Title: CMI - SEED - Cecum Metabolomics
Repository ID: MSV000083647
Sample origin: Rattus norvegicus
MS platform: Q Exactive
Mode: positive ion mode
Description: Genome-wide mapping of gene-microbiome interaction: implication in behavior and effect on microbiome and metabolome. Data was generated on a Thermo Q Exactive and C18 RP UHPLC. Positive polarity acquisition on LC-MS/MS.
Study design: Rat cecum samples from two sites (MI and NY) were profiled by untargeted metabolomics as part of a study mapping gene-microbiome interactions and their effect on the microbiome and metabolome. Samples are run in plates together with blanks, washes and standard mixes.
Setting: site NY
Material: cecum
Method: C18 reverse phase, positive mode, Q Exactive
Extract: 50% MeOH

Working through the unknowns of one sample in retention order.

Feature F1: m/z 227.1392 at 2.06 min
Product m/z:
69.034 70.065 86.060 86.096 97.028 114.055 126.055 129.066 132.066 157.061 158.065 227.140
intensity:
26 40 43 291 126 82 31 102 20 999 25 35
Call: Likely pentobarbital, CCCC(C)C1(CC)C(=O)NC(=O)NC1=O (C11H18N2O3, [M+H]+).
Ranked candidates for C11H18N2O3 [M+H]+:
- pentobarbital, CCCC(C)C1(CC)C(=O)NC(=O)NC1=O: 75%
- 5-ethyl-5-pentan-3-yl-1,3-diazinane-2,4,6-trione, CCC(CC)C1(CC)C(=O)NC(=O)NC1=O: 5%
- something else: 20%
Peaks:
- m/z 86.060 C4H8NO+
- m/z 86.096 C5H12N+
- m/z 97.028 C5H5O2+
- m/z 114.055 C5H8NO2+
- m/z 129.066 C5H9N2O2+ (C6H10O lost)
- m/z 157.061 C6H9N2O3+ (C5H10 lost)
- m/z 227.140 C11H19N2O3+ (precursor)

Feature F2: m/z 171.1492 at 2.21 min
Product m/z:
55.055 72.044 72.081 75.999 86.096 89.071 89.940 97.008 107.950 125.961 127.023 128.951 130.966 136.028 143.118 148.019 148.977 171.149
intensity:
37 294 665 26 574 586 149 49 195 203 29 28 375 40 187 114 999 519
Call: Tentative composition C9H19N2O+. This scan alone may not settle the call.
Peaks:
- m/z 72.044 C3H6NO+ (C6H13N lost)
- m/z 72.081 C4H10N+ (C5H9NO lost)
- m/z 86.096 C5H12N+ (C4H7NO lost)
- m/z 89.071 C3H9N2O+ (C6H10 lost)
- m/z 143.118 C7H15N2O+ (C2H4 lost)
- m/z 171.149 C9H19N2O+ (precursor)

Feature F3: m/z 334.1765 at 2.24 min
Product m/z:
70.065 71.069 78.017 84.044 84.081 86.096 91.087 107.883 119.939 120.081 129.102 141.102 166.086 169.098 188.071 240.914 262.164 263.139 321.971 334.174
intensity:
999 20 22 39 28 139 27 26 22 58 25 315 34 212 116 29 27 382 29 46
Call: [M+H]+ of C17H23N3O4; probably Ala-Pro-Phe, CC(N)C(=O)N1CCCC1C(=O)NC(Cc1ccccc1)C(=O)O or a near isomer. Class: Polypeptides.
Ranked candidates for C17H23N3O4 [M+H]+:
- Ala-Pro-Phe, CC(N)C(=O)N1CCCC1C(=O)NC(Cc1ccccc1)C(=O)O: 75%
- something else: 25%
Peaks:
- m/z 70.065 C4H8N+
- m/z 86.096 C5H12N+
- m/z 120.081 C8H10N+
- m/z 141.102 C7H13N2O+
- m/z 169.098 C8H13N2O2+
- m/z 188.071 C11H10NO2+
- m/z 263.139 C14H19N2O3+ (C3H5NO lost)
- m/z 334.174 C17H24N3O4+ (precursor)

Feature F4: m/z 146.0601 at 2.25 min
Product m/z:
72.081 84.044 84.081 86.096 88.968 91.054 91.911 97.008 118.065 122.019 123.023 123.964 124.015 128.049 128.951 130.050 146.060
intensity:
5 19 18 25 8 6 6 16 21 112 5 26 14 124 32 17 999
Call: The ion is C9H8NO+.

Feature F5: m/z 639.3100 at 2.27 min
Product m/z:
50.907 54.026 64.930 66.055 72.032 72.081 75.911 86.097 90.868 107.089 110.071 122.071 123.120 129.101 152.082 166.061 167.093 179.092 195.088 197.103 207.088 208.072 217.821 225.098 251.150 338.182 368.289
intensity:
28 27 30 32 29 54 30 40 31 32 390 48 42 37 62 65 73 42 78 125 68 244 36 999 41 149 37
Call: Tentative composition C27H43N8O10+.
Peaks:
- m/z 72.081 C4H10N+
- m/z 110.071 C5H8N3+
- m/z 122.071 C6H8N3+
- m/z 152.082 C7H10N3O+
- m/z 166.061 C7H8N3O2+
- m/z 167.093 C7H11N4O+
- m/z 195.088 C8H11N4O2+
- m/z 207.088 C9H11N4O2+
- m/z 208.072 C9H10N3O3+
- m/z 225.098 C9H13N4O3+
- m/z 251.150 C12H19N4O2+

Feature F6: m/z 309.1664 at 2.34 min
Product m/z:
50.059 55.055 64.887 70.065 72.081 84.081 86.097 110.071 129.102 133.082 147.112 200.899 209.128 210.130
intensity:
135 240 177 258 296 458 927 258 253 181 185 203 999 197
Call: Tentative composition C12H25N2O7+. This spectrum alone may not be enough to confirm it.
Ranked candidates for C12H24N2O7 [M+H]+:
- fructosyl-lysine, NC(CCCCNCC(=O)C(O)C(O)C(O)CO)C(=O)O: 35%
- something else: 65%
Peaks:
- m/z 55.055 C4H7+
- m/z 70.065 C4H8N+
- m/z 72.081 C4H10N+
- m/z 84.081 C5H10N+
- m/z 86.097 C5H12N+
- m/z 129.102 C6H13N2O+
- m/z 147.112 C6H15N2O2+
- m/z 209.128 C11H17N2O2+

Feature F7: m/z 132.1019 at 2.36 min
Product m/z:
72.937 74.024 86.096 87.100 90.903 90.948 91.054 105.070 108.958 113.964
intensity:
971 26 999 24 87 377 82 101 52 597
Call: Likely formula C6H13NO2 ([M+H]+, ion C6H14NO2+). Much of the strong signal is not assigned to this ion.

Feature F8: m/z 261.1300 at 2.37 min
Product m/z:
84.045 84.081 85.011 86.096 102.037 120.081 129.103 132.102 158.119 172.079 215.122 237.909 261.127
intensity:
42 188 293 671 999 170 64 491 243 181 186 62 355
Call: No confident formula. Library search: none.

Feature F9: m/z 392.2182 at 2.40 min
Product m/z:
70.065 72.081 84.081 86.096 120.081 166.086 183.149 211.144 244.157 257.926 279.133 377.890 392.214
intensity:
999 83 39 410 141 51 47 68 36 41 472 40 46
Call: [M+H]+ of C20H29N3O5; a weak lead is Ile-Pro-Tyr, CCC(C)C(N)C(=O)N1CCCC1C(=O)NC(Cc1ccc(O)cc1)C(=O)O or something close to it.
Ranked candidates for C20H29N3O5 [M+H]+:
- Ile-Pro-Tyr, CCC(C)C(N)C(=O)N1CCCC1C(=O)NC(Cc1ccc(O)cc1)C(=O)O: 29%
- Leu-Pro-Tyr, CC(C)CC(N)C(=O)N1CCCC1C(=O)NC(Cc1ccc(O)cc1)C(=O)O: 15%
- something else: 56%
Peaks:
- m/z 70.065 C4H8N+
- m/z 72.081 C4H10N+
- m/z 86.096 C5H12N+
- m/z 120.081 C8H10N+
- m/z 166.086 C9H12NO2+
- m/z 183.149 C10H19N2O+
- m/z 211.144 C11H19N2O2+
- m/z 279.133 C14H19N2O4+
- m/z 392.214 C20H30N3O5+ (precursor)

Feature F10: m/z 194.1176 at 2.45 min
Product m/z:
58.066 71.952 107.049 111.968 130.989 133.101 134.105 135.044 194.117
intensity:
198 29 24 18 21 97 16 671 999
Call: [M]+ of C11H16NO2; best candidate, uncertain: (4-carboxyphenyl)methyl-trimethylazanium, C[N+](C)(C)Cc1ccc(C(=O)O)cc1.
Ranked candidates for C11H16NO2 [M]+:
- (4-carboxyphenyl)methyl-trimethylazanium, C[N+](C)(C)Cc1ccc(C(=O)O)cc1: 57%
- (3-carboxyphenyl)methyl-trimethylazanium, C[N+](C)(C)Cc1cccc(C(=O)O)c1: 6%
- something else: 37%
Peaks:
- m/z 58.066 C3H8N+
- m/z 133.101 C10H13+ (CH3NO2 lost)
- m/z 135.044 C8H7O2+ (C3H9N lost)
- m/z 194.117 C11H16NO2+ (precursor)

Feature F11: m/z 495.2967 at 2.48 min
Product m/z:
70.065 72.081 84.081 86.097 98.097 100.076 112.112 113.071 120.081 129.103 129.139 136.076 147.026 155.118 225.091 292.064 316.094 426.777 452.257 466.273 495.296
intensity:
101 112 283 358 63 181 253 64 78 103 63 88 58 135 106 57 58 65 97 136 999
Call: Likely formula C28H38N4O4 ([M+H]+, ion C28H39N4O4+).
Ranked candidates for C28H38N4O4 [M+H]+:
- O=C1CC2NCCCNCCCCN(CCCN1)C(=O)CCc1ccc(O)c(c1)Oc1ccc2cc1 (in silico): 17%
- something else: 83%
Peaks:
- m/z 70.065 C4H8N+
- m/z 72.081 C4H10N+
- m/z 84.081 C5H10N+
- m/z 86.097 C5H12N+
- m/z 98.097 C6H12N+
- m/z 100.076 C5H10NO+
- m/z 112.112 C7H14N+
- m/z 113.071 C5H9N2O+
- m/z 120.081 C8H10N+
- m/z 129.103 C6H13N2O+
- m/z 129.139 C7H17N2+
- m/z 136.076 C8H10NO+
- m/z 155.118 C8H15N2O+
- m/z 225.091 C15H13O2+
- m/z 495.296 C28H39N4O4+ (precursor)

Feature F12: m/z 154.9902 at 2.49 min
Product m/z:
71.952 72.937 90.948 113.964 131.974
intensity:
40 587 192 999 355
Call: Likely inorganic or metal-containing ion.

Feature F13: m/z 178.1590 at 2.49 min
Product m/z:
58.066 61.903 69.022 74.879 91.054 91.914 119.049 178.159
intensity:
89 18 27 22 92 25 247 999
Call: Tentative composition C12H20N+.

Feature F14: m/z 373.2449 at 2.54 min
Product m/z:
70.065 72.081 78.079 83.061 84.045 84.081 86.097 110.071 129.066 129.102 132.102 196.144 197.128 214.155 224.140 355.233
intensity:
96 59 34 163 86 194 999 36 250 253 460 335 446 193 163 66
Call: [M+H]+ of C17H32N4O5; a weak lead is Gln-Leu-Ile, CCC(C)C(NC(=O)C(CC(C)C)NC(=O)C(N)CCC(N)=O)C(=O)O or something close to it.
Ranked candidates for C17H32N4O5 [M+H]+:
- Gln-Ile-Leu, CCC(C)C(NC(=O)C(N)CCC(N)=O)C(=O)NC(CC(C)C)C(=O)O: 8%
- Gln-Leu-Ile, CCC(C)C(NC(=O)C(CC(C)C)NC(=O)C(N)CCC(N)=O)C(=O)O: 5%
- Gln-Leu-Leu, CC(C)CC(NC(=O)C(CC(C)C)NC(=O)C(N)CCC(N)=O)C(=O)O: 5%
- something else: 82%
Peaks:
- m/z 70.065 C4H8N+
- m/z 72.081 C4H10N+
- m/z 83.061 C4H7N2+
- m/z 84.045 C4H6NO+
- m/z 84.081 C5H10N+
- m/z 86.097 C5H12N+
- m/z 129.066 C5H9N2O2+
- m/z 129.102 C6H13N2O+
- m/z 132.102 C6H14NO2+
- m/z 196.144 C10H18N3O+
- m/z 197.128 C10H17N2O2+
- m/z 214.155 C10H20N3O2+
- m/z 224.140 C11H18N3O2+
- m/z 355.233 C17H31N4O4+ (H2O lost)

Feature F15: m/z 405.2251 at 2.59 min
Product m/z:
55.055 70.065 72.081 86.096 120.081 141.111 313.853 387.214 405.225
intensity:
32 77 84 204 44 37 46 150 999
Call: Mass differences fit H2O to 387.214. Fragments with one fitting formula: 120.081 C8H10N+, 86.096 C5H12N+, 72.081 C4H10N+, 70.065 C4H8N+, 55.055 C4H7+. No confident formula. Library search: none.

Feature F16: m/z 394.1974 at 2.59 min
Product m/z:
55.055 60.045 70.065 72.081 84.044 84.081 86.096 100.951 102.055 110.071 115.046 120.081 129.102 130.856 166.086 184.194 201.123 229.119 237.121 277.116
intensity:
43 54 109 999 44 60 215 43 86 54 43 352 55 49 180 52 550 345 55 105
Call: [M+H]+ of C19H27N3O6; probably Val-Glu-Phe, CC(C)C(N)C(=O)NC(CCC(=O)O)C(=O)NC(Cc1ccccc1)C(=O)O or a near isomer. Class: Carboxylic acids and derivatives.
Ranked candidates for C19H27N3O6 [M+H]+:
- Val-Glu-Phe, CC(C)C(N)C(=O)NC(CCC(=O)O)C(=O)NC(Cc1ccccc1)C(=O)O: 70%
- something else: 30%
Peaks:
- m/z 55.055 C4H7+
- m/z 60.045 C2H6NO+
- m/z 70.065 C4H8N+
- m/z 72.081 C4H10N+
- m/z 84.044 C4H6NO+
- m/z 84.081 C5H10N+
- m/z 86.096 C5H12N+
- m/z 102.055 C4H8NO2+
- m/z 110.071 C5H8N3+
- m/z 120.081 C8H10N+
- m/z 129.102 C6H13N2O+
- m/z 166.086 C9H12NO2+
- m/z 201.123 C9H17N2O3+
- m/z 229.119 C10H17N2O4+

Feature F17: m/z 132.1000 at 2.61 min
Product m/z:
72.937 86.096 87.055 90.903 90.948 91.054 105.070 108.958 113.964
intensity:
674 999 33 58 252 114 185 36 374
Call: Likely formula C6H13NO2 ([M+H]+, ion C6H14NO2+). Much of the strong signal is not assigned to this ion.

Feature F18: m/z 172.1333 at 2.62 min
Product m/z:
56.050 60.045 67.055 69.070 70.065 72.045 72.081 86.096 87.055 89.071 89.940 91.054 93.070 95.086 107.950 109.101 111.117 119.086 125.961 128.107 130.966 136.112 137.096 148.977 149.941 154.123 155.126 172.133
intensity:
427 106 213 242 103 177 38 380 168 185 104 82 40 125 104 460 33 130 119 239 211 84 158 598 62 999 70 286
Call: Likely gabapentin, NCC1(CC(=O)O)CCCCC1 (C9H17NO2, [M+H]+).
Ranked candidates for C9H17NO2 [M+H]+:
- gabapentin, NCC1(CC(=O)O)CCCCC1: 70%
- something else: 30%
Peaks:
- m/z 56.050 C3H6N+
- m/z 60.045 C2H6NO+
- m/z 67.055 C5H7+
- m/z 69.070 C5H9+
- m/z 70.065 C4H8N+
- m/z 72.045 C3H6NO+
- m/z 86.096 C5H12N+ (C4H6O2 lost)
- m/z 91.054 C7H7+ (C2H11NO2 lost)
- m/z 95.086 C7H11+ (C2H7NO2 lost)
- m/z 109.101 C8H13+ (CH5NO2 lost)
- m/z 119.086 C9H11+ (2 H2O + NH3 lost)
- m/z 128.107 C7H14NO+ (C2H4O lost)
- m/z 136.112 C9H14N+ (2 H2O lost)
- m/z 137.096 C9H13O+ (H2O + NH3 lost)
- m/z 154.123 C9H16NO+ (H2O lost)
- m/z 172.133 C9H18NO2+ (precursor)

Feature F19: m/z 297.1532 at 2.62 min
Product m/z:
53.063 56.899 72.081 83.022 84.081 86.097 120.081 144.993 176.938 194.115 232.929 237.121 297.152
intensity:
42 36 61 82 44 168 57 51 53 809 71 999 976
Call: Fragments with one fitting formula: 86.097 C5H12N+, 72.081 C4H10N+. Tentative formulas, best first: C11H22N4NaO4+, score 0.09. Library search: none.
